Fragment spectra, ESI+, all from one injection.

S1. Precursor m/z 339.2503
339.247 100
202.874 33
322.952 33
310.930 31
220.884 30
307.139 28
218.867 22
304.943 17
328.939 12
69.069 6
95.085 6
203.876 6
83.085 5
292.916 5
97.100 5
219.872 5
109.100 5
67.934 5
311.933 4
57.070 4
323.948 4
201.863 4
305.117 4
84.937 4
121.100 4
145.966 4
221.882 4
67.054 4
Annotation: Fragments with one fitting formula: 67.054 C5H7+, 57.070 C4H9+. RT = 946 s Collision energy 32.

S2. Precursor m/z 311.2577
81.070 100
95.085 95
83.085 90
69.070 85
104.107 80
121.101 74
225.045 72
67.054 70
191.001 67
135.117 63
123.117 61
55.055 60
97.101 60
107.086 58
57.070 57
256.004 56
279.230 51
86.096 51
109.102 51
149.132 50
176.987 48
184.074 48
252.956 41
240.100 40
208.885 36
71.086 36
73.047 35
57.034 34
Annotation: Fragments with one fitting formula: 149.132 C11H17+, 135.117 C10H15+, 123.117 C9H15+, 121.101 C9H13+, 107.086 C8H11+, 104.107 C5H14NO+, 97.101 C7H13+, 95.085 C7H11+, 86.096 C5H12N+, 83.085 C6H11+, 81.070 C6H9+, 71.086 C5H11+, 69.070 C5H9+, 67.054 C5H7+, 57.070 C4H9+, 55.055 C4H7+. The spectrum may be mixed. RT = 946 s Collision energy 32.

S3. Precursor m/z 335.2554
335.257 100 precursor
81.070 13 C6H9+
95.085 13 C7H11+
109.101 10 C8H13+
67.054 9 C5H7+
303.140 9
123.117 7 C9H15+
333.151 5
91.055 4 C7H7+
57.070 4 C4H9+
99.080 4 C6H11O+
137.133 4 C10H17+ (C9H19NaO3 lost)
83.086 4 C6H11+
303.221 3
69.070 3 C5H9+
320.929 3
302.801 3
172.805 3
200.876 3
95.073 3
Annotation: Ion formula probably C19H36NaO3+. This ion alone may not settle the call. Estimated probability 0.75. The spectrum may be mixed. RT = 946 s Collision energy 32.

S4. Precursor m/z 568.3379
104.107 100 C5H14NO+
509.263 57 C25H43NaO7P+ (C3H9N lost)
568.336 25 precursor
146.982 18 C2H5NaO4P+
86.097 15 C5H12N+
184.074 11
60.081 3
Annotation: Tentatively the lipid LPC 20:3 (C28H52NO7P, [M+Na]+). Estimated probability 0.63. RT = 947 s Collision energy 32.

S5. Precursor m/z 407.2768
407.277 100 precursor
89.060 5
57.070 2 C4H9+
133.086 2
71.086 2 C5H11+
239.150 1
85.102 1 C6H13+
149.025 1
215.796 1
Annotation: Ion formula probably C22H40NaO5+. This ion alone may not settle the call. Estimated probability 0.68. RT = 947 s Collision energy 32.

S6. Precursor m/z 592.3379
104.107 100 C5H14NO+
533.264 58 C27H43NaO7P+ (C3H9N lost)
146.982 18 C2H5NaO4P+
592.340 14 precursor
86.096 14 C5H12N+
409.268 3
387.292 3
Annotation: Tentatively the lipid LPC 22:5 (C30H52NO7P, [M+Na]+). Estimated probability 0.57. RT = 947 s Collision energy 32.

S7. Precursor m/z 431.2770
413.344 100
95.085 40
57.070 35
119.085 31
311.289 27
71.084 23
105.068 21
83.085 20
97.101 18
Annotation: Fragments with one fitting formula: 119.085 C9H11+, 97.101 C7H13+, 57.070 C4H9+. RT = 947 s Collision energy 32.

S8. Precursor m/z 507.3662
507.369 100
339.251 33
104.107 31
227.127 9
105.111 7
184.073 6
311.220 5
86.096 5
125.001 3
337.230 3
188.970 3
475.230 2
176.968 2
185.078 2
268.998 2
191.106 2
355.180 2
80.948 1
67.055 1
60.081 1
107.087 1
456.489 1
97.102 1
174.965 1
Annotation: Fragments with one fitting formula: 104.107 C5H14NO+, 86.096 C5H12N+. RT = 948 s Collision energy 32.

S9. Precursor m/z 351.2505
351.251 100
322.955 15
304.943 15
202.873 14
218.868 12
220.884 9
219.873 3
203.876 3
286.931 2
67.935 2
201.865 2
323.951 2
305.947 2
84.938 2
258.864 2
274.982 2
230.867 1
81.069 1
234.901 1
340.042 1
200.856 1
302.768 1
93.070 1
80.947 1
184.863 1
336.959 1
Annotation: The ion is C19H36NaO4+. This ion alone may not settle the call. RT = 948 s Collision energy 32.

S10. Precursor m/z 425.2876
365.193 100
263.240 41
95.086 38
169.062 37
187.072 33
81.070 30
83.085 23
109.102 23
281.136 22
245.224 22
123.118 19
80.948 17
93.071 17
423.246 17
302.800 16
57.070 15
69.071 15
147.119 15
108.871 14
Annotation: Mass differences fit C6H12O6 to 245.224. Fragments with one fitting formula: 95.086 C7H11+, 83.085 C6H11+, 81.070 C6H9+, 57.070 C4H9+. RT = 949 s Collision energy 32.

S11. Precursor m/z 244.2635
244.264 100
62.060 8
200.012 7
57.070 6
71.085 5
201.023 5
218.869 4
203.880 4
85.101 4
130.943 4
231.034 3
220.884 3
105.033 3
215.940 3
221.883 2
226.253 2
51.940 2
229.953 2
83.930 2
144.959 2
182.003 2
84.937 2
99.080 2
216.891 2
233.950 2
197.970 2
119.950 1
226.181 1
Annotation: The ion is C15H34NO+. Possibly formed in the source. RT = 949 s Collision energy 32.

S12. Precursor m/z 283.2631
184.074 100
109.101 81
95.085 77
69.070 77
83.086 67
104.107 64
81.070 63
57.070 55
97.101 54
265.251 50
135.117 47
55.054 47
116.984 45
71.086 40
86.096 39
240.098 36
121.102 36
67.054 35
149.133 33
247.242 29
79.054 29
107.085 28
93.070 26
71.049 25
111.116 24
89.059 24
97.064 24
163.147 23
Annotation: Mass differences fit 2 H2O to 247.242. Fragments with one fitting formula: 109.101 C8H13+, 97.101 C7H13+, 97.064 C6H9O+, 95.085 C7H11+, 83.086 C6H11+, 81.070 C6H9+, 79.054 C6H7+, 71.086 C5H11+, 71.049 C4H7O+, 69.070 C5H9+, 67.054 C5H7+, 57.070 C4H9+, 55.054 C4H7+. RT = 949 s Collision energy 32.

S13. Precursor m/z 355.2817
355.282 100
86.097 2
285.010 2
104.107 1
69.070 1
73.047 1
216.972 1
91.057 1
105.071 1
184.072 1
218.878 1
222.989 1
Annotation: Reads as siloxane background ion. This scan alone may not settle the call. Estimated probability 0.93. RT = 949 s Collision energy 32.

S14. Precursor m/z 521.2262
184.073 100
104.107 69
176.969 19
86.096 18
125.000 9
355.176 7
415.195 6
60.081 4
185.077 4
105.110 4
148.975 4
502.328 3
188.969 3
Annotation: Fragments with one fitting formula: 104.107 C5H14NO+, 86.096 C5H12N+. Candidate ion formulas, none certain: C22H38N2O10P+ 0.13. The spectrum may be mixed. RT = 950 s Collision energy 32.

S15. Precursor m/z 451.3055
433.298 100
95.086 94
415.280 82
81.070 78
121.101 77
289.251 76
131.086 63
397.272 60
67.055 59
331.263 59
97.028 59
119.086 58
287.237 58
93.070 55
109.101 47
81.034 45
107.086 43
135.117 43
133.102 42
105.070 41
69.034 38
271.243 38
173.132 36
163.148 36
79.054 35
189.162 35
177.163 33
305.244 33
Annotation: Mass differences fit C6H12O6 to 271.243. Fragments with one fitting formula: 163.148 C12H19+, 135.117 C10H15+, 133.102 C10H13+, 131.086 C10H11+, 121.101 C9H13+, 119.086 C9H11+, 109.101 C8H13+, 107.086 C8H11+, 105.070 C8H9+, 97.028 C5H5O2+, 95.086 C7H11+, 93.070 C7H9+, 81.070 C6H9+, 81.034 C5H5O+, 79.054 C6H7+, 69.034 C4H5O+, 67.055 C5H7+. RT = 950 s Collision energy 32.

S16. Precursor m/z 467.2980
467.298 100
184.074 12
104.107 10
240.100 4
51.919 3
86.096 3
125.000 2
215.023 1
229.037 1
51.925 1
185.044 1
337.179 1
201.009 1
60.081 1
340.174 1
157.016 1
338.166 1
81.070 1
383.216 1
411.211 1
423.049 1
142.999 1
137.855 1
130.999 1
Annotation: Fragments with one fitting formula: 104.107 C5H14NO+, 86.096 C5H12N+, 81.070 C6H9+, 60.081 C3H10N+. RT = 950 s Collision energy 32.

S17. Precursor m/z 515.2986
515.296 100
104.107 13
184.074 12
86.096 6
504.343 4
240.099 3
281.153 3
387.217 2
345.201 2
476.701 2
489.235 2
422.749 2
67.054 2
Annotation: Fragments with one fitting formula: 104.107 C5H14NO+, 86.096 C5H12N+, 67.054 C5H7+. RT = 950 s Collision energy 32.

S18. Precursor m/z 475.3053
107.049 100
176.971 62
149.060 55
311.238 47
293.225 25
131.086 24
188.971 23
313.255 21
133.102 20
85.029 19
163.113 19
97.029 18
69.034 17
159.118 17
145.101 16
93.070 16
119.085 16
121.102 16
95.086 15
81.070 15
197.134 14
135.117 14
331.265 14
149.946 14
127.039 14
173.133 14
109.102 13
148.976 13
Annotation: Fragments with one fitting formula: 145.101 C11H13+, 135.117 C10H15+, 131.086 C10H11+, 127.039 C6H7O3+, 119.085 C9H11+, 109.102 C8H13+, 107.049 C7H7O+, 97.029 C5H5O2+, 95.086 C7H11+, 93.070 C7H9+, 85.029 C4H5O2+, 81.070 C6H9+, 69.034 C4H5O+. RT = 951 s Collision energy 32.

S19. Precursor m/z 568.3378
104.107 100 C5H14NO+
509.265 52 C25H43NaO7P+ (C3H9N lost)
568.335 23 precursor
86.096 17 C5H12N+
146.982 15 C2H5NaO4P+
184.074 8
516.738 7
60.081 3
81.070 2
105.111 2
302.797 2
Annotation: Tentatively the lipid LPC 20:3 (C28H52NO7P, [M+Na]+). Estimated probability 0.63. RT = 951 s Collision energy 32.

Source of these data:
Species: Homo sapiens
MS platform: Thermo Q Exactive HF-X Orbitrap
Study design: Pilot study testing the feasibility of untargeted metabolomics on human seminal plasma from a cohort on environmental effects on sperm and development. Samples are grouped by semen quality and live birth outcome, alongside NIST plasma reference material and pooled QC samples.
Material: NIST SRM 1950 blood plasma
Run type: standard
Run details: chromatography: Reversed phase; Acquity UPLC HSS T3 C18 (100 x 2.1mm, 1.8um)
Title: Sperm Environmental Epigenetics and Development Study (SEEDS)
